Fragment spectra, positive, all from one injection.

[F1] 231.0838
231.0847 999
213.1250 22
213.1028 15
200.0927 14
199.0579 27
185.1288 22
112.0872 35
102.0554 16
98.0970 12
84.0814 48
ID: Neutral losses: CH4O to 199.0579. Small ions: 112.0872 C5H10N3+, 102.0554 C4H8NO2+, 84.0814 C5H10N+. Commonly read as 84.0814 (lysine or pipecolate immonium), though other structures fit. Observed at 57 s.

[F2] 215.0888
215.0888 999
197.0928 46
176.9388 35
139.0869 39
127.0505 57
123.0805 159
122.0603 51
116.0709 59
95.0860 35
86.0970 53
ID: Small ions: 139.0869 C7H11N2O+, 122.0603 C7H8NO+. Observed at 78 s.

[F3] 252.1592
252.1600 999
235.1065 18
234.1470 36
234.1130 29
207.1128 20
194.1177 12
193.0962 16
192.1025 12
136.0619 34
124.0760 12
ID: Best ion formula, uncertain: C14H22NO3+. Observed at 80 s.

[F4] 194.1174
194.1179 999 C11H16NO2+ (precursor)
176.1066 210 C11H14NO+ (loss of H2O)
176.0698 77
167.0565 108
166.0858 49 C9H12NO2+ (loss of C2H4)
148.1122 49 C10H14N+ (loss of CH2O2)
148.0758 63 C9H10NO+ (loss of C2H6O)
142.0609 63
135.0442 87 C8H7O2+ (loss of C3H9N)
124.0507 169
ID: Ion C11H16NO2+, likely [M+H]+ of C11H15NO2; structure open. Estimated probability 0.73. Observed at 68 s.

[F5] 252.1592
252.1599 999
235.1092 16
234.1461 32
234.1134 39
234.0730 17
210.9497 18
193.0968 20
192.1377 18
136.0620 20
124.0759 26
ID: Best ion formula, uncertain: C14H22NO3+. Observed at 65 s.

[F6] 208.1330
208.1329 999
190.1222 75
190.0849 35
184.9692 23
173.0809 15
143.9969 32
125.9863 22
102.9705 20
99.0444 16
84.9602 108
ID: Best ion formula, uncertain: C12H18NO2+. The call may need more than this one scan. Observed at 68 s.

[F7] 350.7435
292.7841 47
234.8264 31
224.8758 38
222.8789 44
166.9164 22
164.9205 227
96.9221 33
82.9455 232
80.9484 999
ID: Reads as inorganic or metal-containing ion. Estimated probability 0.80. Observed at 46 s.

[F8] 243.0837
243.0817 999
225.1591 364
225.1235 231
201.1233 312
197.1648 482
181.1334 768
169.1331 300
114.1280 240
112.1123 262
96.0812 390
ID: No annotation. Observed at 74 s.

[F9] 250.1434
250.1445 999 C14H20NO3+ (precursor)
232.1324 57
226.9223 27
205.0969 22
204.1392 24 C13H18NO+ (loss of CH2O2)
176.1070 32 C11H14NO+ (loss of C3H6O2)
138.0549 39 C7H8NO2+
126.0553 19 C6H8NO2+
114.0664 28
111.0443 37 C6H7O2+
ID: Ion formula C14H20NO3+; adduct and structure open. Estimated probability 0.92. Observed at 74 s.

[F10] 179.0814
179.0815 999 C9H11N2O2+ (precursor)
162.0913 82
161.0962 48
161.0709 48 C9H9N2O+ (loss of H2O)
148.0757 23
137.0710 43 C7H9N2O+ (loss of C2H2O)
136.0882 15
135.0917 15 C8H11N2+ (loss of CO2)
134.0964 29
122.0603 57 C7H8NO+ (loss of C2H3NO)
ID: Ion formula C9H11N2O2+; adduct and structure open. Estimated probability 0.99. Observed at 55 s.

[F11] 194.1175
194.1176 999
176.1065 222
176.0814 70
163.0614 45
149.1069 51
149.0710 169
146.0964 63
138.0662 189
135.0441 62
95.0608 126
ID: Ion C11H16NO2+, likely [M+H]+ of C11H15NO2; structure open. Observed at 59 s.

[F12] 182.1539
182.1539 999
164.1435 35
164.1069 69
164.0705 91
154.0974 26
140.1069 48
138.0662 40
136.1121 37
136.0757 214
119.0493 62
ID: Neutral losses: H2O to 164.1435, C3H6 to 140.1069, C2H6O to 136.1121. Small ions: 164.1435 C11H18N+, 136.1121 C9H14N+. Observed at 75 s.

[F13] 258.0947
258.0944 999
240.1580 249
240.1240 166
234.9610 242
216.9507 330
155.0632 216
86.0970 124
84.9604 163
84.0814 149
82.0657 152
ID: Best ion formula, uncertain: C9H17NNaO6+. This ion alone may not settle the call. Observed at 57 s.

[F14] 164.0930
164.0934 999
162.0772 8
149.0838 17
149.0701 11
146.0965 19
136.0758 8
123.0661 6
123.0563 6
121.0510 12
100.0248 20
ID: Ion formula C7H10N5+; adduct and structure open. Observed at 70 s.

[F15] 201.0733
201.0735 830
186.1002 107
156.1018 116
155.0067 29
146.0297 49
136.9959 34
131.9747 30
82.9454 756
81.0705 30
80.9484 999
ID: Best ion formula, uncertain: C7H14NaO5+. This scan alone may not settle the call. Much of the strong signal is not assigned to this ion. Observed at 48 s.

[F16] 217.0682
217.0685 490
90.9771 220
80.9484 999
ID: Reads as inorganic or metal-containing ion. Estimated probability 0.80. Observed at 45 s.

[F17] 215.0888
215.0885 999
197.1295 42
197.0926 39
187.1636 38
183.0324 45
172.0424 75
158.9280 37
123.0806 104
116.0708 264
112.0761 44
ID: Best ion formula, uncertain: C8H16NaO5+. This scan alone may not settle the call. Observed at 71 s.

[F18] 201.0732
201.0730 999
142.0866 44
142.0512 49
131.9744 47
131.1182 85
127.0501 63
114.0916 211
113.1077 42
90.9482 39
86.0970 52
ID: Small ions: 127.0501 C5H7N2O2+. Observed at 66 s.

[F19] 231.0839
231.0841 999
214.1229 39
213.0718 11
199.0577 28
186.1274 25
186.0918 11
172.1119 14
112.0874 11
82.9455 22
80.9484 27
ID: Best ion formula, uncertain: C8H16NaO6+. The call may need more than this one scan. Observed at 41 s.

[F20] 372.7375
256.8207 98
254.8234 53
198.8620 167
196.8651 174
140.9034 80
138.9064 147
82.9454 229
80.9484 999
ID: Reads as inorganic or metal-containing ion. Estimated probability 0.80. Observed at 38 s.

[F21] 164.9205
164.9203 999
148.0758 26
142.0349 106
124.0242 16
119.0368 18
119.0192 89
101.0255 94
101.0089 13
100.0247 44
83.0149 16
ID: No annotation. Observed at 44 s.

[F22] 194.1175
194.1170 999 C11H16NO2+ (precursor)
176.1064 157
176.0695 46
166.0855 43
165.0909 40 C10H13O2+ (loss of CH3N)
151.0753 64 C9H11O2+ (loss of C2H5N)
148.1116 38 C10H14N+ (loss of CH2O2)
148.0761 47 C9H10NO+ (loss of C2H6O)
135.0441 65 C8H7O2+ (loss of C3H9N)
134.0963 40 C9H12N+ (loss of C2H4O2)
ID: Ion C11H16NO2+, likely [M+H]+ of C11H15NO2; structure open. Estimated probability 0.72. Observed at 74 s.

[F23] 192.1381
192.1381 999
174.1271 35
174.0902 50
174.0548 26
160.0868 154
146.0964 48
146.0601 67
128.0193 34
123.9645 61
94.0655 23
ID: Best ion formula, uncertain: C12H18NO+. The call may need more than this one scan. Observed at 81 s.

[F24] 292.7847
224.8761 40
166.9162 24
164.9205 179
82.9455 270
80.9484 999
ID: Reads as inorganic or metal-containing ion. Estimated probability 0.80. Observed at 46 s.

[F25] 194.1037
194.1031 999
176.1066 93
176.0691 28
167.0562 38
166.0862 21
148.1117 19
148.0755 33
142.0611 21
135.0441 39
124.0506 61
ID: Ion formula C8H12N5O+; adduct and structure open. This scan alone may not settle the call. Observed at 66 s.

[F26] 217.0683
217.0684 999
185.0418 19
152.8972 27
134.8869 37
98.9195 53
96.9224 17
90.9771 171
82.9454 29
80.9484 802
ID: Reads as inorganic or metal-containing ion. Estimated probability 0.80. Observed at 40 s.

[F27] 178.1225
178.1223 999 C11H16NO+ (precursor)
160.1119 58 C11H14N+ (loss of H2O)
160.0756 105
150.0919 16 C9H12NO+ (loss of C2H4)
136.0757 74 C8H10NO+ (loss of C3H6)
134.0960 15 C9H12N+ (loss of C2H4O)
132.0810 20 C9H10N+ (loss of C2H6O)
119.0494 28 C8H7O+ (loss of C3H9N)
113.9638 14
91.0547 17 C7H7+ (loss of C4H9NO)
ID: Ion C11H16NO+, likely [M+H]+ of C11H15NO; structure open. Estimated probability 0.79. Observed at 80 s.
Chance of each structure for C11H15NO [M+H]+: 4-(5-ethyl-2-pyridinyl)butan-2-one, CCc1ccc(CCC(C)=O)nc1 11%; not listed 89%

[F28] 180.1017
180.1017 999 C10H14NO2+ (precursor)
162.0910 356 C10H12NO+ (loss of H2O)
153.0405 58
152.0706 121 C8H10NO2+ (loss of C2H4)
137.0823 68
134.0964 125 C9H12N+ (loss of CH2O2)
122.0968 51 C8H12N+ (loss of C2H2O2)
120.0809 47 C8H10N+ (loss of C2H4O2)
110.0351 123
107.0734 55 C7H9N+•
ID: Ion C10H14NO2+, likely [M+H]+ of C10H13NO2; structure open. Estimated probability 0.85. Observed at 62 s.

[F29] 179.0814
179.0813 999 C9H11N2O2+ (precursor)
162.0912 157
162.0550 101 C9H8NO2+ (loss of NH3)
161.0704 57 C9H9N2O+ (loss of H2O)
151.0865 47 C8H11N2O+ (loss of CO)
147.0553 24 C8H7N2O+ (loss of CH4O)
137.0708 37 C7H9N2O+ (loss of C2H2O)
134.0965 52
133.0759 25 C8H9N2+ (loss of CH2O2)
130.0288 82
ID: Ion formula C9H11N2O2+; adduct and structure open. Estimated probability 0.97. Observed at 67 s.

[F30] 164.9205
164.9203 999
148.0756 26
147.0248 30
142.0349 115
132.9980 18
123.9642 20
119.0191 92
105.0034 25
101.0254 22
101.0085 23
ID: No annotation. Observed at 49 s.

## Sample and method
Source given for the study: environmental samples
Instrument: Q Exactive
Sample: time: 20 h; treatment: xenobiotic mix spike; setting: coastal seawater pier; material: seawater extracted on PPL resin; storage ph: 7; dose: 0 ng
Study: Ocean Xenobiotoc PPL Extraction Efficiency Experiment
Keywords: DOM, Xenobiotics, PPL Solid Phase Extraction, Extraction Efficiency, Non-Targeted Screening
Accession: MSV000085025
